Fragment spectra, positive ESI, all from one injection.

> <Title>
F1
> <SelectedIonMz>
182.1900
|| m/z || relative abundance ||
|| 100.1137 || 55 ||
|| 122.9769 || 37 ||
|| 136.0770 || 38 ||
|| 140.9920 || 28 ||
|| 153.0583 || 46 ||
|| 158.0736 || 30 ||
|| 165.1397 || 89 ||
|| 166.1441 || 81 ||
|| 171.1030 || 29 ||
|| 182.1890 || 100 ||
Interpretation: No confident formula. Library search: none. Retention 47 s. Collision energy 15.

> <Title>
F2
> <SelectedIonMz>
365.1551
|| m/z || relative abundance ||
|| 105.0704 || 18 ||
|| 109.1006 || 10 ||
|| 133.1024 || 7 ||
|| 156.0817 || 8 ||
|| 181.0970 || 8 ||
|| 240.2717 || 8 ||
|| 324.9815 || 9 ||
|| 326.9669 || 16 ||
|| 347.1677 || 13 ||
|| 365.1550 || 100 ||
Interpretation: By mass alone: 156.0817 C11H10N+, 133.1024 C10H13+, 105.0704 C8H9+. No confident formula. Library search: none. Retention 131 s. Collision energy 15.

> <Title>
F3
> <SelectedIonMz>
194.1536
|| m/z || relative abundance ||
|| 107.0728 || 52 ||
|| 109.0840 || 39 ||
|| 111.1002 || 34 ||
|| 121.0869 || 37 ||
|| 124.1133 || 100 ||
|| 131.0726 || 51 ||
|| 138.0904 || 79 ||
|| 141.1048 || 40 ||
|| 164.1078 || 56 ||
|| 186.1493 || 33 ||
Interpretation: Best ion formula, uncertain: C12H20NO+. Retention 33 s. Collision energy 15.

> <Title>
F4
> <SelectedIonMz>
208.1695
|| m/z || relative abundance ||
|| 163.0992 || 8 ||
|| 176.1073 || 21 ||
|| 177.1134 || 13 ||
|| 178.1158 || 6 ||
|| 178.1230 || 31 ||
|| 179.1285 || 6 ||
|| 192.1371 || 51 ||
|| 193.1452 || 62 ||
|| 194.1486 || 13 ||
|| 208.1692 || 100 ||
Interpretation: Best ion formula, uncertain: C13H22NO+. Another ion of the same compound would help confirm this. Retention 57 s. Collision energy 15.

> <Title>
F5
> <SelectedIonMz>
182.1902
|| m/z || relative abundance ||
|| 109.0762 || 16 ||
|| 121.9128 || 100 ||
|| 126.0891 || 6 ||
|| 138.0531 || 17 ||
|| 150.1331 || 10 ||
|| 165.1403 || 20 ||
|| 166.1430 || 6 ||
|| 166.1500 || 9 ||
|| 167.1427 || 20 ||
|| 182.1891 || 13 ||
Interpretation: Best ion formula, uncertain: C12H24N+. Some main peaks are unassigned, so the spectrum may be mixed. Retention 30 s. Collision energy 15.

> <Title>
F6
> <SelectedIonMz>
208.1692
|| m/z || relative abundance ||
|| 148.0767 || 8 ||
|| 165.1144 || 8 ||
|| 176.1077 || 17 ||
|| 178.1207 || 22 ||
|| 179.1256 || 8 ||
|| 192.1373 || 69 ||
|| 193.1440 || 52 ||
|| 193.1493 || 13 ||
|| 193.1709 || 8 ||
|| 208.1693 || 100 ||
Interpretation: Best ion formula, uncertain: C13H22NO+. Another ion of the same compound would help confirm this. Retention 25 s. Collision energy 15.

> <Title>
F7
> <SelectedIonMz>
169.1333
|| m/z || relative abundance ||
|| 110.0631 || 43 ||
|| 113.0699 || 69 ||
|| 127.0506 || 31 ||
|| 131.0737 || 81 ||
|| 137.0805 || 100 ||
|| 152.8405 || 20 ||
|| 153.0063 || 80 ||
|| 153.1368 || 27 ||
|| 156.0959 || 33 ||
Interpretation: Best ion formula, uncertain: C9H17N2O+. This scan alone may not settle the call. Some main peaks are unassigned, so the spectrum may be mixed. Retention 18 s. Collision energy 15.

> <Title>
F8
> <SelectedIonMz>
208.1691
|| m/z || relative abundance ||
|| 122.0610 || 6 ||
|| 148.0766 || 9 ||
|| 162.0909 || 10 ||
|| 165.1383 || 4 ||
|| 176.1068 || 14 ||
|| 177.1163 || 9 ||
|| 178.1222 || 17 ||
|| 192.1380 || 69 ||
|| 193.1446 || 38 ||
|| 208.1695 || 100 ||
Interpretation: Best ion formula, uncertain: C13H22NO+. Another ion of the same compound would help confirm this. Retention 42 s. Collision energy 15.
Annotated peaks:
  m/z 122.0610 C7H8NO+
  m/z 178.1222 C11H16NO+
  m/z 192.1380 C12H18NO+
  m/z 208.1695 precursor

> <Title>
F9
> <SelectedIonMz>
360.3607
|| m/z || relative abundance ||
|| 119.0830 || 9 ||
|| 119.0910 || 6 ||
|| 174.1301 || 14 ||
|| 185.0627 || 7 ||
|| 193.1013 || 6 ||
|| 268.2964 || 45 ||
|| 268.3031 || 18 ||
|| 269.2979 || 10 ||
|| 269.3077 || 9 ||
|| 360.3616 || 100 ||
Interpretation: Best ion formula, uncertain: C25H46N+. Retention 46 s. Collision energy 15.

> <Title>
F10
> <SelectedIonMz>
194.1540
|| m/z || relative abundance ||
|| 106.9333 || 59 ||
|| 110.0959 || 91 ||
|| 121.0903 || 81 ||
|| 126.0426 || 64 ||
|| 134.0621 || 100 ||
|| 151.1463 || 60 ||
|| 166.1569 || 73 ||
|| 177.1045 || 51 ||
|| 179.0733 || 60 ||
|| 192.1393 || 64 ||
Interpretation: Best ion formula, uncertain: C12H20NO+. This scan alone may not settle the call. Some main peaks are unassigned, so the spectrum may be mixed. Retention 65 s. Collision energy 15.

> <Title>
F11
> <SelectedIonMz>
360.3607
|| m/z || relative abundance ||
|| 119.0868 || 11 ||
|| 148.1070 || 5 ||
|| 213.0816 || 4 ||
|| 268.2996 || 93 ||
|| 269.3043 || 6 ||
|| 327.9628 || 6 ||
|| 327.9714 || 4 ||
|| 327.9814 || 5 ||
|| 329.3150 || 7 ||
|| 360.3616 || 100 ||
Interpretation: [M]+ of C25H46N; a weak lead is Cetalkonium, CCCCCCCCCCCCCCCC[N+](C)(C)Cc1ccccc1 or something close to it. Likely class: Benzene and substituted derivatives. Retention 13 s. Collision energy 15.
Possible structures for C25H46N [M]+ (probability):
  Cetalkonium, CCCCCCCCCCCCCCCC[N+](C)(C)Cc1ccccc1: 0.62
  benzyl-diethyl-tetradecylazanium, CCCCCCCCCCCCCC[N+](CC)(CC)Cc1ccccc1: 0.03
  not listed: 0.35
Annotated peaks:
  m/z 119.0868 C9H11+
  m/z 268.2996 C18H38N+
  m/z 360.3616 precursor

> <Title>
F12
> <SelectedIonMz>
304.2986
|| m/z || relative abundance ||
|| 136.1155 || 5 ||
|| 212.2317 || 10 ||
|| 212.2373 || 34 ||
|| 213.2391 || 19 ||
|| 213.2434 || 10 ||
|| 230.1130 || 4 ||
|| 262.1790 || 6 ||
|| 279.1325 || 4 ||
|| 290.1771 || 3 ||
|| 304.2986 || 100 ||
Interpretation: Best ion formula, uncertain: C21H38N+. Retention 37 s. Collision energy 15.

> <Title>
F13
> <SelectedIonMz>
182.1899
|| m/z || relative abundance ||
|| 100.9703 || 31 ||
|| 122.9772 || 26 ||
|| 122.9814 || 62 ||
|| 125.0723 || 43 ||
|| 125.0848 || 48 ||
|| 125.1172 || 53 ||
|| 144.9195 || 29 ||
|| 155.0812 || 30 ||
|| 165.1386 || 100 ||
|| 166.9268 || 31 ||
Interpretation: Best ion formula, uncertain: C12H24N+. Some main peaks are unassigned, so the spectrum may be mixed. Retention 63 s. Collision energy 15.

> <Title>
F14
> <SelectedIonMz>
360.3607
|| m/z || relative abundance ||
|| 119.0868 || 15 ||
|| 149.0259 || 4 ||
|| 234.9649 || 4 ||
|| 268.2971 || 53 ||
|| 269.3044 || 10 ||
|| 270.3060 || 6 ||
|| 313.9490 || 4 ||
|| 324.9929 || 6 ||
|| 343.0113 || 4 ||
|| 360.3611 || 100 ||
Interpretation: Best ion formula, uncertain: C25H46N+. Retention 63 s. Collision energy 15.

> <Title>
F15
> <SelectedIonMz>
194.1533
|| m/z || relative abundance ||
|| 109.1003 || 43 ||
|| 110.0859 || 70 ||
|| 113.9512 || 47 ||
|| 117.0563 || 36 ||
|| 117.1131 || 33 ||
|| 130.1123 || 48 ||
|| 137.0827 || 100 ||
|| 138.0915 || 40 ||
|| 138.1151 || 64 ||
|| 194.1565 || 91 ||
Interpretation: Neutral losses: C4H8 to 138.0915. No confident formula. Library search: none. Retention 49 s. Collision energy 15.

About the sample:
Acquired on: Waters SYNAPT G2-S
